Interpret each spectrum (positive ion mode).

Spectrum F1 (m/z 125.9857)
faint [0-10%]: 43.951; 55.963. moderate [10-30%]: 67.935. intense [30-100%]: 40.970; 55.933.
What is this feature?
Reads as inorganic or metal-containing ion. Estimated probability 0.80. Retention 3.9 min.

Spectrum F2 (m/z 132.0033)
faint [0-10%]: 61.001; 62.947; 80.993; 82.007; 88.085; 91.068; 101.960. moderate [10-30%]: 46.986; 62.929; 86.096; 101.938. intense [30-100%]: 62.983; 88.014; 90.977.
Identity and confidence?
Reads as inorganic or metal-containing ion. This scan alone may not settle the call. Estimated probability 0.78. Retention 3.9 min.

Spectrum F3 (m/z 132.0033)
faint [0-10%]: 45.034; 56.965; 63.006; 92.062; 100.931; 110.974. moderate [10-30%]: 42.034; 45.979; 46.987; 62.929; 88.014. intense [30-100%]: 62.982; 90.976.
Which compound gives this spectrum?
Reads as inorganic or metal-containing ion. Estimated probability 0.80. Retention 3.9 min.

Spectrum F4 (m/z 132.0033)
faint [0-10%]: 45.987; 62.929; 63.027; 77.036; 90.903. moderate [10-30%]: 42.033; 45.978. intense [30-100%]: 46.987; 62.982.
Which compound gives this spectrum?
Reads as inorganic or metal-containing ion. Estimated probability 0.80. Retention 3.9 min.

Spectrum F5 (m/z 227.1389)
faint [0-10%]: 43.053 [C3H7+]; 69.033 [C4H5O+]; 84.043; 86.123; 96.041; 167.971; 181.074; 198.909; 209.126. moderate [10-30%]: 86.060 [C4H8NO+]; 97.065 [C6H9O+]; 136.110; 216.101; 227.136 [C11H19N2O3+ (precursor)]. intense [30-100%]: 68.049 [C4H6N+]; 86.096 [C5H12N+]; 114.055 [C5H8NO2+]; 153.138 [C9H17N2+ (loss of C2H2O3)].
What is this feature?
Tentatively cyclo(L-Leu-L-4-Hyp), CC(C)CC1NC(=O)C2CC(O)CN2C1=O or a related isomer (C11H18N2O3, [M+H]+). Estimated probability 0.68. Retention 3.9 min.
Candidates for C11H18N2O3 [M+H]+, with the chance of each: cyclo(L-Leu-L-4-Hyp), CC(C)CC1NC(=O)C2CC(O)CN2C1=O, p=40%; CC(C)CC1NC(=O)C2C(O)CCN2C1=O, p=26%; CCC(C)C1NC(=O)C2C(O)CCN2C1=O, p=5%; CCC(C)C1NC(=O)C2CCC(O)N2C1=O, p=4%; CC(C)CC1N=C(O)C2CCC(O)N2C1=O, p=3%; not listed, p=22%

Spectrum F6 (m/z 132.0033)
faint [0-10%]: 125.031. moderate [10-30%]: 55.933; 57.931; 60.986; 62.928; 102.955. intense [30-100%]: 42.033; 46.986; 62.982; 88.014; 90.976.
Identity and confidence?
Reads as inorganic or metal-containing ion. Estimated probability 0.80. Retention 3.9 min.

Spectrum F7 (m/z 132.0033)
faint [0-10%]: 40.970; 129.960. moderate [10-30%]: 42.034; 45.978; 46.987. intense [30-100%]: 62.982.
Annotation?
Reads as inorganic or metal-containing ion. Estimated probability 0.80. Retention 3.9 min.

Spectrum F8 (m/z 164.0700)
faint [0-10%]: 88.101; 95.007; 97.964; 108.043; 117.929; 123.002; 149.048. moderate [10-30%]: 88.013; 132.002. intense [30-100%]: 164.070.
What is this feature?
Ion formula C9H10NO2+; adduct and structure open. This scan alone may not settle the call. Retention 3.9 min.

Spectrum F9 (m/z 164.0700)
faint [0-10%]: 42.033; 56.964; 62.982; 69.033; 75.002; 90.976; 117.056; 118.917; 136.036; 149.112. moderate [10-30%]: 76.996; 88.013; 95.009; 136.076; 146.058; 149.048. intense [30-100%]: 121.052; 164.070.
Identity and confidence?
Ion formula C9H10NO2+; adduct and structure open. Retention 3.9 min.

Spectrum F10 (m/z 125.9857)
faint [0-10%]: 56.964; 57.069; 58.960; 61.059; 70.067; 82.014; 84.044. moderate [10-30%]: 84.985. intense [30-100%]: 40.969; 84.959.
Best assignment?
Reads as inorganic or metal-containing ion. Estimated probability 0.80. Retention 3.9 min.

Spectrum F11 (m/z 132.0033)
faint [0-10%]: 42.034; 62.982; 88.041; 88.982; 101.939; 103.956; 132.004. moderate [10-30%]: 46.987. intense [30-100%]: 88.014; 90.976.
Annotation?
Probably not a sample metabolite as such: salt cluster ion, C3H4NO2Na2+. This scan alone may not settle the call. Estimated probability 0.95. Retention 3.9 min.

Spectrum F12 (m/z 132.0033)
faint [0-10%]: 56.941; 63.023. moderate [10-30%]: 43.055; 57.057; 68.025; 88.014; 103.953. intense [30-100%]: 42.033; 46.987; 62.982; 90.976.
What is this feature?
Reads as inorganic or metal-containing ion. Estimated probability 0.80. Retention 3.9 min.

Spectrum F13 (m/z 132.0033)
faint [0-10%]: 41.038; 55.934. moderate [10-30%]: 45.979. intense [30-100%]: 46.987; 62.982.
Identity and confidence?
Reads as inorganic or metal-containing ion. Estimated probability 0.80. Retention 3.9 min.

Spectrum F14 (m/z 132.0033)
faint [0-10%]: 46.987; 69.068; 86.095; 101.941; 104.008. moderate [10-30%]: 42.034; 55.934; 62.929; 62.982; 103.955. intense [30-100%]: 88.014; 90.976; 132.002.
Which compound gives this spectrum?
Probably not a sample metabolite as such: salt cluster ion, C3H4NO2Na2+. This scan alone may not settle the call. Estimated probability 0.95. Retention 3.9 min.

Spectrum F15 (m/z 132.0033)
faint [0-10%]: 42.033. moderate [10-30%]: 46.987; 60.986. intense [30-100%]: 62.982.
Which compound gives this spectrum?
Reads as inorganic or metal-containing ion. Estimated probability 0.80. Retention 3.9 min.

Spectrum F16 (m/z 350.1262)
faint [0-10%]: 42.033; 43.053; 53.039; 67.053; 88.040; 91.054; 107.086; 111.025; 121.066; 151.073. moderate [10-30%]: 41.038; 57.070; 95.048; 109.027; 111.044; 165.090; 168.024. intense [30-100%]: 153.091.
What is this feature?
Low-mass fragments fit 153.091 C9H13O2+, 111.044 C6H7O2+, 107.086 C8H11+, 91.054 C7H7+, 57.070 C4H9+, 41.038 C3H5+. Tentative formulas, best first: C14H24NO7S+ 0.29. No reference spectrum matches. Retention 4.0 min.

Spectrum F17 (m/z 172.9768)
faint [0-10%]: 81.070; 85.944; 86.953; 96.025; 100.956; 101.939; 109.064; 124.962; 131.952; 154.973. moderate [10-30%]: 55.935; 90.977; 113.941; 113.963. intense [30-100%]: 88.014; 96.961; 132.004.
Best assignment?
Reads as inorganic or metal-containing ion. Estimated probability 0.80. Retention 4.0 min.

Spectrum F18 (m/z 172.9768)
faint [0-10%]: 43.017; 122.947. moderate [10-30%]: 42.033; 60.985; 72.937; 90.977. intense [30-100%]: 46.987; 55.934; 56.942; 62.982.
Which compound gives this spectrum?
Reads as inorganic or metal-containing ion. Estimated probability 0.80. Retention 4.0 min.

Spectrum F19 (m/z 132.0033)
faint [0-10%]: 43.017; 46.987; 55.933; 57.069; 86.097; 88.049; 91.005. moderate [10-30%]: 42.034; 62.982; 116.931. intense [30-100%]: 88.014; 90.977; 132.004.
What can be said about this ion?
Probably not a sample metabolite as such: salt cluster ion, C3H4NO2Na2+. This scan alone may not settle the call. Estimated probability 0.95. Retention 4.0 min.

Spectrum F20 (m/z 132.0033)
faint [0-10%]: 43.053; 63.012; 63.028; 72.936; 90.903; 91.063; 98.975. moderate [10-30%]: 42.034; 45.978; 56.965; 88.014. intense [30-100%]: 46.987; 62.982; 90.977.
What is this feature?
Reads as inorganic or metal-containing ion. Estimated probability 0.80. Retention 4.0 min.

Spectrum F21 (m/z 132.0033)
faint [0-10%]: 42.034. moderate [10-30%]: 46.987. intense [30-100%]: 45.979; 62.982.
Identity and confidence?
Reads as inorganic or metal-containing ion. Estimated probability 0.80. Retention 4.0 min.

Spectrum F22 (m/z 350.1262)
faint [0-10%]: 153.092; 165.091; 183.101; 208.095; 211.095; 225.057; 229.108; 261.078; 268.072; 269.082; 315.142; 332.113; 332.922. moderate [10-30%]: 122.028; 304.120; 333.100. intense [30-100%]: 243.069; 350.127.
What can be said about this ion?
Precursor loses NH3 to 333.100, CH2O2 to 304.120. No confident formula. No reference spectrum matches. Retention 4.0 min.

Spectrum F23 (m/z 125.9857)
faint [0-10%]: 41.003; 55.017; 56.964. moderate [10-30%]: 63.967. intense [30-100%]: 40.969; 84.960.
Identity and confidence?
Reads as inorganic or metal-containing ion. Estimated probability 0.80. Retention 4.0 min.

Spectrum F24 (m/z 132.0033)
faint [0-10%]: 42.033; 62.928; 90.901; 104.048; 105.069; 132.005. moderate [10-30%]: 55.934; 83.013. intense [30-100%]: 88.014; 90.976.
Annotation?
Probably not a sample metabolite as such: salt cluster ion, C3H4NO2Na2+. This scan alone may not settle the call. Estimated probability 0.95. Retention 4.0 min.

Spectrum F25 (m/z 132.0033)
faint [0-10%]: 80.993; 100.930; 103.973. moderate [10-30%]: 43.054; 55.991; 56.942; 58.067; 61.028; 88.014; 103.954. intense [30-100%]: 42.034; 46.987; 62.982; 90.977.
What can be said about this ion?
Reads as inorganic or metal-containing ion. Estimated probability 0.80. Retention 4.0 min.

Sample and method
Source: Aspergillus section Flavi
Mass spectrometer: Agilent Quadrupole Time-of-Flight LC/MS
Study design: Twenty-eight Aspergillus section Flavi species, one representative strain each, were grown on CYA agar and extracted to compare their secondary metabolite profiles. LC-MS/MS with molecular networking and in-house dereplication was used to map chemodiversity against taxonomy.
Sample metadata: time: 7 days; material: agar culture plugs; medium: Czapek yeast agar (CYA); extract: isopropanol:ethyl acetate (1:3) with 1% formic acid
Study: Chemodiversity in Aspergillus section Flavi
